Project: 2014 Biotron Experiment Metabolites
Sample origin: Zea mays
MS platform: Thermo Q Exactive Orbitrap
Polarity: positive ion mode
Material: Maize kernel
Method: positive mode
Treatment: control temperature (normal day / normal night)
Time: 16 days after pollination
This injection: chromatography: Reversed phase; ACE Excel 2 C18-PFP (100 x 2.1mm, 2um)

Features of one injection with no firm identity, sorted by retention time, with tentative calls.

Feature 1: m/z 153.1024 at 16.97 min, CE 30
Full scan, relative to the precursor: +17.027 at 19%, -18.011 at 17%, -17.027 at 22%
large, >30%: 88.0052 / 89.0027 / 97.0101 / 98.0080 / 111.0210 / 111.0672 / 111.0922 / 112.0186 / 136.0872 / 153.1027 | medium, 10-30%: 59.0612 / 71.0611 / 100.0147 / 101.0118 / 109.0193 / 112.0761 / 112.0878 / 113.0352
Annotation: Fragments with one fitting formula: 111.0922 C6H11N2+, 71.0611 C3H7N2+, 59.0612 C2H7N2+.

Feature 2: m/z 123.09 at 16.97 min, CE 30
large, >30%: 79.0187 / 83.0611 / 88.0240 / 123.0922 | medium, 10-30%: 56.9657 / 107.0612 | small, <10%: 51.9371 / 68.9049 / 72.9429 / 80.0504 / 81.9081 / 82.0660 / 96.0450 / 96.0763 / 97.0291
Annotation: Unknown. The spectrum may be mixed.

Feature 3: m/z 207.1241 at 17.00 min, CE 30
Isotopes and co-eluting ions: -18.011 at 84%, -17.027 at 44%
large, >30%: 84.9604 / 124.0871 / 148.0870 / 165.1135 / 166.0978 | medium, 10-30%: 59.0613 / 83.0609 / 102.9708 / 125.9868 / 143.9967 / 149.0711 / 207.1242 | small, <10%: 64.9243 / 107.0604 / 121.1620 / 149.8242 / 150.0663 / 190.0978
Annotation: Fragments with one fitting formula: 166.0978 C8H12N3O+, 148.0870 C8H10N3+, 124.0871 C6H10N3+, 107.0604 C6H7N2+, 83.0609 C4H7N2+, 59.0613 C2H7N2+.

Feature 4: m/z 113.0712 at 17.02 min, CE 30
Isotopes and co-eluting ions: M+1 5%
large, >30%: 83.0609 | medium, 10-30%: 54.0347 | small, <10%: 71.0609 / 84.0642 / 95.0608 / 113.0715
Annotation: Fragments with one fitting formula: 83.0609 C4H7N2+, 54.0347 C3H4N+.

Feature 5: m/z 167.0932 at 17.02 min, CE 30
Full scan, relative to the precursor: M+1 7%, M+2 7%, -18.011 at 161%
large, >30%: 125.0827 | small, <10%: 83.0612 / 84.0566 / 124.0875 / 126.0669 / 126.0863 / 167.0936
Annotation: Fragments with one fitting formula: 125.0827 C5H9N4+.

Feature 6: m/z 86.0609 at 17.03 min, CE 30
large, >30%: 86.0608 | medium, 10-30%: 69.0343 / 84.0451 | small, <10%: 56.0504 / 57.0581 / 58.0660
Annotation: Fragments with one fitting formula: 84.0451 C4H6NO+, 69.0343 C4H5O+, 58.0660 C3H8N+, 56.0504 C3H6N+.

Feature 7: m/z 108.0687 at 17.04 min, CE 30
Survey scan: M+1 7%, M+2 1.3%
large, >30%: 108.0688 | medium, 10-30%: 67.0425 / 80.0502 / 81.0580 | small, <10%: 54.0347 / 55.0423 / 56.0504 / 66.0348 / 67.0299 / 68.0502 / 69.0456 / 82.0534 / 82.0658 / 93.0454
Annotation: Fragments with one fitting formula: 93.0454 C5H5N2+, 80.0502 C5H6N+, 68.0502 C4H6N+, 67.0299 C3H3N2+, 66.0348 C4H4N+.

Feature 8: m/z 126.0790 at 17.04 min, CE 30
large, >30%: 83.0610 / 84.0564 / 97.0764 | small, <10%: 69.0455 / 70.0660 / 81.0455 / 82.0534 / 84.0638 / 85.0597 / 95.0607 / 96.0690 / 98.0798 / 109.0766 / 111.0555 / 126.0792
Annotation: Fragments with one fitting formula: 97.0764 C5H9N2+, 83.0610 C4H7N2+. The spectrum may be mixed.
